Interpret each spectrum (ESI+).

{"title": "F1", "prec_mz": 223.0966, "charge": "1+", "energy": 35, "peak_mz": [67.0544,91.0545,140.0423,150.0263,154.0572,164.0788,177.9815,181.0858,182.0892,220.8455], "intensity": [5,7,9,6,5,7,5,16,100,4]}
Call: Composition C12H15O4+; not identified further. This scan alone may not settle the call. Much of the strong signal is not assigned to this ion. Retention time: 10.3 min.

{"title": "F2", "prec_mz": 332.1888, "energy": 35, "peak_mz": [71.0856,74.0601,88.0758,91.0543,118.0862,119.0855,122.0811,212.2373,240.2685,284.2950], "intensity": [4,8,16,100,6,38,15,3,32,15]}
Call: Low-mass fragments fit 122.0811 C4H12NO3+, 119.0855 C9H11+, 118.0862 C5H12NO2+, 91.0543 C7H7+, 88.0758 C4H10NO+, 74.0601 C3H8NO+. Often a marker: 91.0543 (benzyl or tropylium); isomers are possible. Formula: undetermined. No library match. Retention time: 10.3 min.

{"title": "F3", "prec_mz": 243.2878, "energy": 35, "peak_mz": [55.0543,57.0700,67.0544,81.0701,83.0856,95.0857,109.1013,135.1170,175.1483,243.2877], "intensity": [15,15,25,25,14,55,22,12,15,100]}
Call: Best ion formula, uncertain: C16H36N+. The selected precursor is its M+1 isotope peak. The spectrum may be mixed. Retention time: 10.3 min.

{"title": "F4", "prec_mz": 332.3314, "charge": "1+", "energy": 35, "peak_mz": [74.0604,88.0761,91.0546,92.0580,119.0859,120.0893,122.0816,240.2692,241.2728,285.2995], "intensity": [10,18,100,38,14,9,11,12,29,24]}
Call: Likely Benzyl-dimethyl-tetradecylammonium, CCCCCCCCCCCCCC[N+](C)(C)Cc1ccccc1 or a close isomer (C23H42N, [M]+). Much of the strong signal is not assigned to this ion. Retention time: 10.3 min.

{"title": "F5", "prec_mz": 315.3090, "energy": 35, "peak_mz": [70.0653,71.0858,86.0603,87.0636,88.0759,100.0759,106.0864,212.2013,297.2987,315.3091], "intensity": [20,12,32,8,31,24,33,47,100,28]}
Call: Losses from the precursor: H2O to 297.2987. Low-mass fragments fit 106.0864 C4H12NO2+, 100.0759 C5H10NO+, 88.0759 C4H10NO+, 86.0603 C4H8NO+, 71.0858 C5H11+, 70.0653 C4H8N+. Often a marker: 70.0653 (proline immonium); isomers are possible. Formula: undetermined. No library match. Retention time: 10.3 min.

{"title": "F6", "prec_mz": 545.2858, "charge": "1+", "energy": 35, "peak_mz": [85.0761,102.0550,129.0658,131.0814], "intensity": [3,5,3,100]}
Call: Tentative formulas, best first: C29H41N2O8+ (score 0.80, explains 100%). If C29H41N2O8+: main product ions: 131.0814 C5H11N2O2+, 102.0550 C4H8NO2+. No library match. Retention time: 10.4 min.

{"title": "F7", "prec_mz": 233.1133, "energy": 35, "peak_mz": [56.0496,74.0601,86.0602,98.0840,102.0550,114.0550,132.0656,143.0816,160.0604,201.0870], "intensity": [26,24,41,40,18,32,100,49,65,30], "assignment": ["C3H6N+","C3H8NO+","C4H8NO+","","C4H8NO2+","C5H8NO2+","C5H10NO3+","C6H11N2O2+ (loss of C3H6O3)","C6H10NO4+ (loss of C3H7NO)","C8H13N2O4+ (loss of CH4O)"]}
Call: Best ion formula, uncertain: C9H17N2O5+. Confidence 0.78. Retention time: 10.4 min.

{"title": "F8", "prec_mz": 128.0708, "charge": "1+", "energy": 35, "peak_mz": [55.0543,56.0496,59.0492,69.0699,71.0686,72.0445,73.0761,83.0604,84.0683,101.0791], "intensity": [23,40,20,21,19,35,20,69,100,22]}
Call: Ion C6H10NO2+, likely [M+H]+ of C6H9NO2; structure open. Much of the strong signal is not assigned to this ion. Retention time: 10.4 min.

{"title": "F9", "prec_mz": 281.2477, "energy": 35, "peak_mz": [69.0336,81.0700,85.0285,95.0856,99.0441,105.0699,107.0856,109.1012,133.0648,135.0804], "intensity": [20,18,16,23,13,16,47,15,100,44], "assignment": ["C4H5O+","C6H9+","C4H5O2+","C7H11+","C5H7O2+","C8H9+","C8H11+","C8H13+","","C9H11O+"]}
Call: Ion C18H33O2+, likely [M+H]+ of C18H32O2; structure open. Confidence 0.91. The spectrum may be mixed. Retention time: 10.4 min.

{"title": "F10", "prec_mz": 257.0743, "energy": 35, "peak_mz": [55.0543,67.0544,69.0700,81.0699,83.0856,95.0856,97.1012,109.1012,123.1168,257.0744], "intensity": [37,52,42,90,42,100,44,73,42,52], "assignment": ["C4H7+","C5H7+","C5H9+","C6H9+","C6H11+","C7H11+","C7H13+","","","C8H14N2NaO6+ (precursor)"]}
Call: Best ion formula, uncertain: C8H14N2NaO6+. This ion alone may not settle the call. Confidence 0.84. The spectrum may be mixed. Retention time: 10.4 min.

{"title": "F11", "prec_mz": 217.0820, "charge": "1+", "energy": 35, "peak_mz": [55.0543,56.0496,69.0699,86.0601,97.1012,102.0550,129.0658,132.0654,189.0868,217.0817], "intensity": [48,49,36,59,34,100,89,30,52,49], "assignment": ["C4H7+","C3H6N+","C5H9+","C4H8NO+","C7H13+","C4H8NO2+","C5H9N2O2+ (loss of C3H4O3)","C5H10NO3+ (loss of C3H3NO2)","C7H13N2O4+ (loss of CO)","C8H13N2O5+ (precursor)"]}
Call: Best ion formula, uncertain: C8H13N2O5+. Confidence 0.69. Retention time: 10.5 min.
Ranked candidates: Ethylenediaminetriacetic acid, O=C(O)CNCCN(CC(=O)O)CC(=O)O as [M+H-H2O]+, p=28%; 2-[4-(carboxymethyl)-3-oxopiperazin-1-yl]acetic acid, O=C(O)CN1CCN(CC(=O)O)C(=O)C1 as [M+H]+, p=5%; not listed, p=67%

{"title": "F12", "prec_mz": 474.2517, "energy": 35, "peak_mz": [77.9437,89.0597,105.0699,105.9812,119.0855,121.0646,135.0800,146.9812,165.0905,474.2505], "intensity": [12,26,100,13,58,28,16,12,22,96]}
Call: Low-mass fragments fit 121.0646 C8H9O+, 119.0855 C9H11+, 105.0699 C8H9+, 89.0597 C4H9O2+. Often a marker: 89.0597 (polyethylene glycol unit); isomers are possible. Formula: undetermined. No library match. Retention time: 10.5 min.

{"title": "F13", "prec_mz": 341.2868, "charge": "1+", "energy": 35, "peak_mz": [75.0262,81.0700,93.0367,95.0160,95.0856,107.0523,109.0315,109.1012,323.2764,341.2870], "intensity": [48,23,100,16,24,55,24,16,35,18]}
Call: Losses from the precursor: H2O to 323.2764. Tentative formulas, best first: C21H41OS+ (score 0.89, explains 89%). If C21H41OS+: peaks explained: 323.2764 C21H39S+, 109.1012 C8H13+, 107.0523 C4H11OS+, 95.0856 C7H11+, 93.0367 C3H9OS+, 81.0700 C6H9+, 75.0262 C3H7S+. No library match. Retention time: 10.5 min.

{"title": "F14", "prec_mz": 189.0870, "charge": "1+", "energy": 35, "peak_mz": [56.0496,57.0530,58.0652,74.0602,75.0636,86.0602,102.0550,103.0584,144.0655,144.0849], "intensity": [89,58,13,12,6,19,92,100,10,7], "assignment": ["C3H6N+","","C3H8N+","C3H8NO+","","C4H8NO+","C4H8NO2+ (loss of C3H5NO2)","","C6H10NO3+ (loss of CH3NO)",""]}
Call: Composition C7H13N2O4+; not identified further. Confidence 0.94. Retention time: 10.5 min.

{"title": "F15", "prec_mz": 99.0919, "energy": 35, "peak_mz": [55.0544,56.0496,58.0653,69.0700,70.0652,71.0493,71.0605,82.0652,84.0683,99.0917], "intensity": [11,100,15,11,48,17,29,13,15,67], "assignment": ["C4H7+ (loss of CH4N2)","C3H6N+ (loss of C2H5N)","C3H8N+ (loss of C2H3N)","","C4H8N+ (loss of CH3N)","","C3H7N2+ (loss of C2H4)","C5H8N+ (loss of NH3)","","C5H11N2+ (precursor)"]}
Call: Ion C5H11N2+, likely [M+H]+ of C5H10N2; structure open. Confidence 0.74. The spectrum may be mixed. Retention time: 10.5 min.

{"title": "F16", "prec_mz": 323.2069, "energy": 35, "peak_mz": [69.0700,75.0261,81.0700,93.0367,95.0856,107.0855,109.1013,121.1011,123.1168,291.1932], "intensity": [51,100,47,95,75,61,60,57,39,42], "assignment": ["C5H9+","","C6H9+","","C7H11+","C8H11+","C8H13+","C9H13+","C9H15+",""]}
Call: Best ion formula, uncertain: C15H31O7+. The call may need more than this one scan. Confidence 0.80. The spectrum may be mixed. Retention time: 10.5 min.
Ranked candidates for C15H30O7 [M+H]+: CC(O)COC(C)COC(C)COC(C)COC(C)C(=O)O (in silico), p=12%; not listed, p=88%

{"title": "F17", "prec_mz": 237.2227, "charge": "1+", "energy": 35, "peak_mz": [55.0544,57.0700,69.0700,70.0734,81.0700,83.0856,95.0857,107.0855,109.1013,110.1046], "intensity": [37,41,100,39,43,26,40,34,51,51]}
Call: Low-mass fragments fit 109.1013 C8H13+, 107.0855 C8H11+, 95.0857 C7H11+, 83.0856 C6H11+, 81.0700 C6H9+, 69.0700 C5H9+, 57.0700 C4H9+, 55.0544 C4H7+. Formula: undetermined. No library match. Retention time: 10.5 min.

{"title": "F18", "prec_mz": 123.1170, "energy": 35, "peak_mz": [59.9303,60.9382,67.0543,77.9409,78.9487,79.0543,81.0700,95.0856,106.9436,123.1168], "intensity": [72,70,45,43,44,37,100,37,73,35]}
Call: Composition C9H15+; not identified further. The spectrum may be mixed. Retention time: 10.5 min.

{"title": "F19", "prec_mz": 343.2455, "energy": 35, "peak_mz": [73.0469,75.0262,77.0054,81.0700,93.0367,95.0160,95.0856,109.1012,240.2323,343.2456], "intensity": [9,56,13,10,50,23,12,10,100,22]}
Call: Low-mass fragments fit 109.1012 C8H13+, 95.0856 C7H11+, 81.0700 C6H9+. Formula: undetermined. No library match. The spectrum may be mixed. Retention time: 10.6 min.

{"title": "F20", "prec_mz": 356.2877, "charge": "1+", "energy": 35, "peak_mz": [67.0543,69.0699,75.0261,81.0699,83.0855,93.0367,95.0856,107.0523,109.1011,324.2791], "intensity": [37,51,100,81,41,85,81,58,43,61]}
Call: Best ion formula, uncertain: C21H39O4+. The selected precursor is its M+1 isotope peak. Retention time: 10.6 min.

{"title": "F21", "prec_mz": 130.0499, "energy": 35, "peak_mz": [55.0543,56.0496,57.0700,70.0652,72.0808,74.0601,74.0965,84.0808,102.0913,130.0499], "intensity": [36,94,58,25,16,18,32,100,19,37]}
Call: Composition C5H8NO3+; not identified further. The spectrum may be mixed. Retention time: 10.6 min.

{"title": "F22", "prec_mz": 293.0981, "charge": "1+", "energy": 35, "peak_mz": [60.0445,74.0602,86.0602,88.0394,102.0550,114.0551,132.0656,149.0233,160.0605,293.0986], "intensity": [6,12,20,8,7,15,84,79,100,8], "assignment": ["C2H6NO+","C3H8NO+","C4H8NO+","C3H6NO2+","C4H8NO2+","C5H8NO2+","C5H10NO3+","C8H5O3+","C6H10NO4+","C10H17N2O8+ (precursor)"]}
Call: [M+H]+ of C10H16N2O8; best candidate, uncertain: EDTA, O=C(O)CN(CCN(CC(=O)O)CC(=O)O)CC(=O)O. Confidence 0.69. The spectrum may be mixed. Retention time: 10.6 min.
Ranked candidates for C10H16N2O8 [M+H]+: EDTA, O=C(O)CN(CCN(CC(=O)O)CC(=O)O)CC(=O)O, p=69%; not listed, p=31%

{"title": "F23", "prec_mz": 372.3471, "energy": 35, "peak_mz": [69.0700,73.0469,81.0699,83.0856,91.0574,95.0856,97.1012,269.2668,286.0108,356.0699], "intensity": [49,45,45,39,100,50,38,31,30,31], "assignment": ["C5H9+","","C6H9+","C6H11+","","C7H11+","C7H13+","","",""]}
Call: Best ion formula, uncertain: C22H46NO3+. The call may need more than this one scan. Confidence 0.77. Retention time: 10.6 min.

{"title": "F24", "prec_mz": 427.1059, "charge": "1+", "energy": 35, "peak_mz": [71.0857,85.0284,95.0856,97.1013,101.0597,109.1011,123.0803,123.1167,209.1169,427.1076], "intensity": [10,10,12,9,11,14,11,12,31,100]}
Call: Tentative formulas, best first: C19H23O9S+ (score 0.88, explains 92%). If C19H23O9S+: assigned ions: 209.1169 C12H17O3+, 123.1167 C9H15+, 123.0803 C8H11O+, 109.1011 C8H13+, 101.0597 C5H9O2+, 97.1013 C7H13+, 95.0856 C7H11+, 85.0284 C4H5O2+, 71.0857 C5H11+. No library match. Retention time: 10.7 min.

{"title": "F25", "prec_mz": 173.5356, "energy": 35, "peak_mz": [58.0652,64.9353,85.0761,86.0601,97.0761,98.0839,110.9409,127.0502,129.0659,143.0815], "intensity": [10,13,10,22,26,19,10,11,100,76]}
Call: Formula: undetermined. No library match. The spectrum may be mixed. Retention time: 10.7 min.

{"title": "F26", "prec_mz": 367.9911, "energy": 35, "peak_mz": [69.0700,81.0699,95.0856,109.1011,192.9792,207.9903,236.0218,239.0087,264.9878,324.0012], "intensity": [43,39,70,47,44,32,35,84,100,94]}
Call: Likely iron adduct ion: FeC9H14NO11+. This scan alone may not settle the call. Confidence 0.82. The spectrum may be mixed. Retention time: 10.7 min.

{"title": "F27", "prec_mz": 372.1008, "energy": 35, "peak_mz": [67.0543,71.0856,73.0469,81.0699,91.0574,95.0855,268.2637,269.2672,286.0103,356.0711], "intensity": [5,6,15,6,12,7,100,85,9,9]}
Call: Low-mass fragments fit 95.0855 C7H11+, 81.0699 C6H9+, 71.0856 C5H11+, 67.0543 C5H7+. Formula: undetermined. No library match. The spectrum may be mixed. Retention time: 10.7 min.

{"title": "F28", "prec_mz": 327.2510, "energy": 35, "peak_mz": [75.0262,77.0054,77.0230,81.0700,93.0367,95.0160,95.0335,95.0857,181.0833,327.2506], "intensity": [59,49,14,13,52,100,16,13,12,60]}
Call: Best ion formula, uncertain: C17H36NaO4+. Possibly formed in the source. Much of the strong signal is not assigned to this ion. The spectrum may be mixed. Retention time: 10.7 min.

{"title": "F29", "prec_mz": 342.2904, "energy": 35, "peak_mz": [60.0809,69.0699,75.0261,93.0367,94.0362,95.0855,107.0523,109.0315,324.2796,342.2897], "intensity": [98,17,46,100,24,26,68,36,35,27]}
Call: Losses from the precursor: H2O to 324.2796. Low-mass fragments fit 95.0855 C7H11+, 69.0699 C5H9+, 60.0809 C3H10N+. Formula: undetermined. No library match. Retention time: 10.7 min.

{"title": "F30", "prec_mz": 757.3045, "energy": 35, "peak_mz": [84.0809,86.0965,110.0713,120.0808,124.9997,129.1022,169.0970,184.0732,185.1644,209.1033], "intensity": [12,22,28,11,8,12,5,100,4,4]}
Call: Low-mass fragments fit 169.0970 C8H13N2O2+, 129.1022 C6H13N2O+, 120.0808 C8H10N+, 110.0713 C5H8N3+, 86.0965 C5H12N+, 84.0809 C5H10N+. Often a marker: 110.0713 (histidine immonium); isomers are possible. Formula: undetermined. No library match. Retention time: 10.7 min.

{"title": "F31", "prec_mz": 573.3997, "charge": "1+", "energy": 35, "peak_mz": [85.1012,87.0440,89.0597,121.0646,133.0858,165.0910,177.1119,247.2054,291.2321,573.4060], "intensity": [18,16,100,32,68,19,16,31,45,14], "assignment": ["C6H13+","C4H7O2+","","C8H9O+","","C10H13O2+","","C17H27O+","C19H31O2+","C31H57O9+ (precursor)"]}
Call: Tentatively CCCCCCCCCc1ccc(OCCOCCOCCOCCOCCOCCOCCOCCO)cc1 or a related isomer (C31H56O9, [M+H]+). Confidence 0.52. Retention time: 10.7 min.
Ranked candidates for C31H56O9 [M+H]+: CCCCCCCCCc1ccc(OCCOCCOCCOCCOCCOCCOCCOCCO)cc1, p=25%; CCCCCCC(C)(C)c1ccc(OCCOCCOCCOCCOCCOCCOCCOCCO)cc1, p=6%; CCC(C)CCC(CC)c1ccc(OCCOCCOCCOCCOCCOCCOCCOCCO)cc1, p=3%; not listed, p=66%

{"title": "F32", "prec_mz": 132.0656, "energy": 35, "peak_mz": [55.9454,56.0496,58.0652,74.0601,77.0387,86.0602,86.0965,95.0492,100.0757,104.0495], "intensity": [16,24,28,20,20,100,49,29,56,15], "assignment": ["","C3H6N+ (loss of C2H4O3)","C3H8N+ (loss of C2H2O3)","C3H8NO+ (loss of C2H2O2)","","C4H8NO+ (loss of CH2O2)","","","",""]}
Call: Ion C5H10NO3+, likely [M+H]+ of C5H9NO3; structure open. Confidence 0.80. The spectrum may be mixed. Retention time: 10.9 min.

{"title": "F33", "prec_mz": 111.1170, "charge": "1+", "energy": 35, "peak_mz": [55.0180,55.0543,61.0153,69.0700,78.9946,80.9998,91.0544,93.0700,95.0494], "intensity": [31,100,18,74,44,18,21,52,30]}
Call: Composition C8H15+; not identified further. The spectrum may be mixed. Retention time: 10.9 min.

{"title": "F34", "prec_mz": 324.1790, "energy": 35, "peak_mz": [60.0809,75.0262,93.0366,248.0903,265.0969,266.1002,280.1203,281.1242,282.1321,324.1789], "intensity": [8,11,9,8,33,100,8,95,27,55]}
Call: Best ion formula, uncertain: C20H23N2O2+. The selected precursor is its M+1 isotope peak. Retention time: 10.9 min.

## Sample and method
MS platform: Thermo Orbitrap ID-X tribrid
Study design: Plasma metabolomics of adult COVID-19 patients to find metabolite changes linked to disease severity (non-severe outpatients versus severe hospitalized patients).
Run type: pooled QC
This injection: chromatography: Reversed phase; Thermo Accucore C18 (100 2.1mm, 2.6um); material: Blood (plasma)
Title: Metabolomics of COVID patients
